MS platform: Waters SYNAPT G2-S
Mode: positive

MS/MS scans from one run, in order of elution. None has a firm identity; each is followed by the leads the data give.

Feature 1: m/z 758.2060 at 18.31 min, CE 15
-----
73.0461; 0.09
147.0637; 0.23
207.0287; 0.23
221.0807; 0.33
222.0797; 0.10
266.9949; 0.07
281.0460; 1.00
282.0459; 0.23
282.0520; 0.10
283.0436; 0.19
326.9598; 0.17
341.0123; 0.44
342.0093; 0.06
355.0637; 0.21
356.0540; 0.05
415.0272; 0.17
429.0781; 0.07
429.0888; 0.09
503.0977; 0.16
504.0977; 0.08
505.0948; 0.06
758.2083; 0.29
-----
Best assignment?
Formula candidates: C39H36NO15+ (score 0.23, explains 92%); C33H41ClNO17+ (score 0.12, explains 96%). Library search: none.

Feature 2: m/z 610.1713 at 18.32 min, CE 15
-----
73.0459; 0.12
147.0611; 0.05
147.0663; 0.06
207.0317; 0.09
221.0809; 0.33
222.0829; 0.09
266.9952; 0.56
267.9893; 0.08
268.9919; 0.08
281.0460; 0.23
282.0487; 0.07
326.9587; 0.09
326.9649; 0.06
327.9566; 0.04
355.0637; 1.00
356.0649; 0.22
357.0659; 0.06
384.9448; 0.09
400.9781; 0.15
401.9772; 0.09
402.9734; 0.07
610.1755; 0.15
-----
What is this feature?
Reads as siloxane background ion. Estimated probability 0.95.

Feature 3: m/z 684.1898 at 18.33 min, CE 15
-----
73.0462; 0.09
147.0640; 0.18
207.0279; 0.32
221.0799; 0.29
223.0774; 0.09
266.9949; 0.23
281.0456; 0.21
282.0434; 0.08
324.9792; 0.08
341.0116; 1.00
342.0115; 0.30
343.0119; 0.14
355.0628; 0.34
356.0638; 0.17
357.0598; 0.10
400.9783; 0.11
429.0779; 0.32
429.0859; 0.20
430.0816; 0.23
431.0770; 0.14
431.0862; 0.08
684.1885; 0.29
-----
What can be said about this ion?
Reads as siloxane background ion. This scan alone may not settle the call. Estimated probability 0.93.

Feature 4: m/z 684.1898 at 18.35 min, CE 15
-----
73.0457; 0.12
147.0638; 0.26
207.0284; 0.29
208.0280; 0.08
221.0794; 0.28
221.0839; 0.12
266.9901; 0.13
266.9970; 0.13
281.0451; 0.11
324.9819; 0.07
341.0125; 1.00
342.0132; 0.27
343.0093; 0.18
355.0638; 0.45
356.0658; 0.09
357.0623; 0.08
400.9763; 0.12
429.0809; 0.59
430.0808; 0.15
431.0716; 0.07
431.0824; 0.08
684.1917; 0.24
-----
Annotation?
Reads as siloxane background ion. This scan alone may not settle the call. Estimated probability 0.93.

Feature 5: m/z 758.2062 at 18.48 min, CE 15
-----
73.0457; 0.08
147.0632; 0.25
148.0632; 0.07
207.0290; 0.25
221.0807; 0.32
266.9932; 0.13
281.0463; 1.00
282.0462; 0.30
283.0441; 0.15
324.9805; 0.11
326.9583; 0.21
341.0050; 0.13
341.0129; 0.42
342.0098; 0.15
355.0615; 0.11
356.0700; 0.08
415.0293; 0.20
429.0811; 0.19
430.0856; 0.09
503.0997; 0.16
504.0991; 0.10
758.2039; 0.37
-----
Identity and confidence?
Formula candidates: C39H36NO15+ (score 0.13, explains 97%). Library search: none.

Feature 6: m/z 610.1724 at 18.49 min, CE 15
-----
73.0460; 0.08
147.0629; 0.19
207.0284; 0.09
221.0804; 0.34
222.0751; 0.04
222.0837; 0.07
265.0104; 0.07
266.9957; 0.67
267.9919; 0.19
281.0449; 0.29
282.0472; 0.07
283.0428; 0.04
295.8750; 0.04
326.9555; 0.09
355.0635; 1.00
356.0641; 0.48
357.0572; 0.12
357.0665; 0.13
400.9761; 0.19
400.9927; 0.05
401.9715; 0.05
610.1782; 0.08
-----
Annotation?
Reads as siloxane background ion. Estimated probability 0.95.

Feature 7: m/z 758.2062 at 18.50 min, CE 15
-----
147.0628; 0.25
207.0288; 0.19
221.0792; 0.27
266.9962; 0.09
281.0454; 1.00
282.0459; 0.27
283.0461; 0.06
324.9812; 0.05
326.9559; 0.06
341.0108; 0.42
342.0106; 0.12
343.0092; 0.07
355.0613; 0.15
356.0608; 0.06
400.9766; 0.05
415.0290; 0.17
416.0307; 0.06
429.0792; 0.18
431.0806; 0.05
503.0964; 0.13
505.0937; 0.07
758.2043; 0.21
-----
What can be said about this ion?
Formula candidates: C39H36NO15+ (score 0.19, explains 97%); C32H40NO20+ (score 0.12, explains 100%). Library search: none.

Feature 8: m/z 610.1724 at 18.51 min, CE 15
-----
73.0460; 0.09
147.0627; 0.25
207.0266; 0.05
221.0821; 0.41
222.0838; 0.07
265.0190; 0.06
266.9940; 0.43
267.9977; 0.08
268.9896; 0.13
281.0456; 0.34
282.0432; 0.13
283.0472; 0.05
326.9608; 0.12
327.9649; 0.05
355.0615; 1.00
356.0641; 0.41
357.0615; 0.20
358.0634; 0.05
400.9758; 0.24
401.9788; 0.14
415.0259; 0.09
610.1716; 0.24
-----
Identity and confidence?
Reads as siloxane background ion. Estimated probability 0.95.

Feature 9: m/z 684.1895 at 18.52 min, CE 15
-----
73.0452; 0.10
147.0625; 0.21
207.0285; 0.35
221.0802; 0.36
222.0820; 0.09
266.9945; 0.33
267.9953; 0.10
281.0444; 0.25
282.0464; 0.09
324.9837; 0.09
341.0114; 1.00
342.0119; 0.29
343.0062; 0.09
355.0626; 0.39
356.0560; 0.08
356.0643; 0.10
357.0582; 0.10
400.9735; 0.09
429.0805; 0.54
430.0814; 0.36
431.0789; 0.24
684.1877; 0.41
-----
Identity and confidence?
Reads as siloxane background ion. This scan alone may not settle the call. Estimated probability 0.93.

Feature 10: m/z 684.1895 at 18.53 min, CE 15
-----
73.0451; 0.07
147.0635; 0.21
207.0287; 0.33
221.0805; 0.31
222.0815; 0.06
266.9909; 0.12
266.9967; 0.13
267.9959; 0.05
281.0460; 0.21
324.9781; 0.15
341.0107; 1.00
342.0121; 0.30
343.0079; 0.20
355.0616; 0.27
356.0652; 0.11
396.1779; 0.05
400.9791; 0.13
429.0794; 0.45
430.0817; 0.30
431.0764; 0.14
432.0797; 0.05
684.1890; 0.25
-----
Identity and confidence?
Reads as siloxane background ion. This scan alone may not settle the call. Estimated probability 0.93.

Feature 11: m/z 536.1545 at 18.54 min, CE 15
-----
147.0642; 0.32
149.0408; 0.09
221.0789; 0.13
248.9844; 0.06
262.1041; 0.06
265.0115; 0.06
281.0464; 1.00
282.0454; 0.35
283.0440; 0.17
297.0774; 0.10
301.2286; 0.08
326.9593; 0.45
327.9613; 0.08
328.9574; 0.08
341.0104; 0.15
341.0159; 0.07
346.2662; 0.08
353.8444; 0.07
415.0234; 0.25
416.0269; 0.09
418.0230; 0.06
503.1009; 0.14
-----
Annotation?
No confident formula. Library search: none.

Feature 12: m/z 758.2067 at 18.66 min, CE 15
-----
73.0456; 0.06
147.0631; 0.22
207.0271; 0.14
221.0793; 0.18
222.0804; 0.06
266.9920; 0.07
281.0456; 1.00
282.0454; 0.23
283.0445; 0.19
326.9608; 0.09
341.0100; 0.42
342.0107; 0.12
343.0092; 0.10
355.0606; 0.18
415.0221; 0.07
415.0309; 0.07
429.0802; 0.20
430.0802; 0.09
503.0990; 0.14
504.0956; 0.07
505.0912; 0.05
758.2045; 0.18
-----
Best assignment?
Formula candidates: C39H36NO15+ (score 0.21, explains 94%). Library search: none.

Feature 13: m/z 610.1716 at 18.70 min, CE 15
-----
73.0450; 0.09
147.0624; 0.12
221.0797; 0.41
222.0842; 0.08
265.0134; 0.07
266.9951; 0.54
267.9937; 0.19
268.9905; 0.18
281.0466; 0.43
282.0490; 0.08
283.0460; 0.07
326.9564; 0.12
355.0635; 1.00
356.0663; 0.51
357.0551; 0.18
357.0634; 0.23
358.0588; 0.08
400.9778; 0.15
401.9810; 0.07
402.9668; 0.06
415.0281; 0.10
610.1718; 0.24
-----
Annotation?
Reads as siloxane background ion. Estimated probability 0.95.

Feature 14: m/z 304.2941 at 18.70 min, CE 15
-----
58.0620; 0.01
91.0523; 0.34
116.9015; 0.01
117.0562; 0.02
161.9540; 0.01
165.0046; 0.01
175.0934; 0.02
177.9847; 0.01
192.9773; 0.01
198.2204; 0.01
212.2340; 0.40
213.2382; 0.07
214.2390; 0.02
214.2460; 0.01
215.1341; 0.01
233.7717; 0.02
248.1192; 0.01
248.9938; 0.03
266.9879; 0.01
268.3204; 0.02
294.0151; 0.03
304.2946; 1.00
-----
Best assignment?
Formula candidates: C16H38N3O2+ (score 0.11, explains 44%). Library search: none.

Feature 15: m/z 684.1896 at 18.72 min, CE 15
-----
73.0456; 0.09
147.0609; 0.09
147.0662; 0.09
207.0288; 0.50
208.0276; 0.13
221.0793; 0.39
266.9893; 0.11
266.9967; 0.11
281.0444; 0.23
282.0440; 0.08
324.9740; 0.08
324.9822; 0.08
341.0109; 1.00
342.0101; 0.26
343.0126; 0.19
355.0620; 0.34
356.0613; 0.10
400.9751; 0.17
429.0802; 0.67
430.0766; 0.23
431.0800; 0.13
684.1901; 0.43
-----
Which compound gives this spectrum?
Formula candidates: C33H34NO15+ (score 0.30, explains 94%). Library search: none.

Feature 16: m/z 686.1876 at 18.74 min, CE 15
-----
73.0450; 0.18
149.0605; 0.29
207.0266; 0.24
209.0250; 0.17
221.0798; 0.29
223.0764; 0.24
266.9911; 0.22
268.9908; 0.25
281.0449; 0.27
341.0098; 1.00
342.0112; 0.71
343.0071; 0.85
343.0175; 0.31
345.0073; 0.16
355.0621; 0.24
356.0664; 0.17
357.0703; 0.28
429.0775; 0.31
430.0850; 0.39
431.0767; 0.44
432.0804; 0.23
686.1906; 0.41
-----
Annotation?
Formula candidates: C29H36NO18+ (score 0.22, explains 96%); C36H32NO13+ (score 0.13, explains 96%). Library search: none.

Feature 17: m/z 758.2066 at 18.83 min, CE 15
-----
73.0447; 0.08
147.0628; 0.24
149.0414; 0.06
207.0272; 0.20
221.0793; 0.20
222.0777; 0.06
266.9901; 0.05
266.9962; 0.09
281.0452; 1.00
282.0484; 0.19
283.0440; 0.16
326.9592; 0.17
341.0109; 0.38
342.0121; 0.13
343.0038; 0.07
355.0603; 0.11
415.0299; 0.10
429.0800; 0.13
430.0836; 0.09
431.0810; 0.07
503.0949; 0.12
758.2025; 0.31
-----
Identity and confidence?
Formula candidates: C39H36NO15+ (score 0.22, explains 93%). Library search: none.

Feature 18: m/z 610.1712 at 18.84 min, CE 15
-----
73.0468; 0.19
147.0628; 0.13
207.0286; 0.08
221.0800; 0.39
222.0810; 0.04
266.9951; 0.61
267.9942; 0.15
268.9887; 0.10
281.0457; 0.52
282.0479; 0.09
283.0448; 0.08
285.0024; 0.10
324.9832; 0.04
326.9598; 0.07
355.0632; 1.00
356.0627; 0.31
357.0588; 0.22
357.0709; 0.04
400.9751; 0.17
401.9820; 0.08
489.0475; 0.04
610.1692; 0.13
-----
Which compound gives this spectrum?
Reads as siloxane background ion. Estimated probability 0.95.

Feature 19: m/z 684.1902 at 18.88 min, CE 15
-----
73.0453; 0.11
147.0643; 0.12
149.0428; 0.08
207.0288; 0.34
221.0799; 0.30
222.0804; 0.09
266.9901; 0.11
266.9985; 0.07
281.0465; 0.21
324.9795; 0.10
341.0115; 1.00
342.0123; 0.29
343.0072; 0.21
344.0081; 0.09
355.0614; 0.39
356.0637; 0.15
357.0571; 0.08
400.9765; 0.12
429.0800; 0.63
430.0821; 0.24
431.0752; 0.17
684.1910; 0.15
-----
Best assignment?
Formula candidates: C33H34NO15+ (score 0.28, explains 93%). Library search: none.

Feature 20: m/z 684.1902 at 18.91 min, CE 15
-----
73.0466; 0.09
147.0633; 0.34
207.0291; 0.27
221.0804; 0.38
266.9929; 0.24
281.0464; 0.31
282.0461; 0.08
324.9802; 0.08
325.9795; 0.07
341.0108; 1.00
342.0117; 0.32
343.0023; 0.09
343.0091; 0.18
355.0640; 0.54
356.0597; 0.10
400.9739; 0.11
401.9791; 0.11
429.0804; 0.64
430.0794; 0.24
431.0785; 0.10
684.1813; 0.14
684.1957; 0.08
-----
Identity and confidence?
Formula candidates: C33H34NO15+ (score 0.18, explains 97%). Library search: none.

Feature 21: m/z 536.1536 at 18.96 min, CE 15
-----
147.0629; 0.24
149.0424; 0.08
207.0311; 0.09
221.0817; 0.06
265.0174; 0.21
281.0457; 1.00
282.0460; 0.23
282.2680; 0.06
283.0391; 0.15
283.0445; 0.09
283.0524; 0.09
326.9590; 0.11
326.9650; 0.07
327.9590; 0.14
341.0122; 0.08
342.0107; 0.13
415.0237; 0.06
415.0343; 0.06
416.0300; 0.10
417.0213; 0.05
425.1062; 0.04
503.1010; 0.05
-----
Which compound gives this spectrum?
No confident formula. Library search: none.

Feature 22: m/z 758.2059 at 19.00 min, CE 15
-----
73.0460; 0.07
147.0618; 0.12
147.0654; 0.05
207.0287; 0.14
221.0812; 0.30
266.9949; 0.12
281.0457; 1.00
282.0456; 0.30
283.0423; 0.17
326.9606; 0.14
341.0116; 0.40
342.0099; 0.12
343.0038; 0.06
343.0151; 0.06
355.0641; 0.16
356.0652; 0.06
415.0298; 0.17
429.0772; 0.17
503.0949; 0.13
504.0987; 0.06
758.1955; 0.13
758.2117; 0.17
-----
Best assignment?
Formula candidates: C39H36NO15+ (score 0.28, explains 92%). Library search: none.
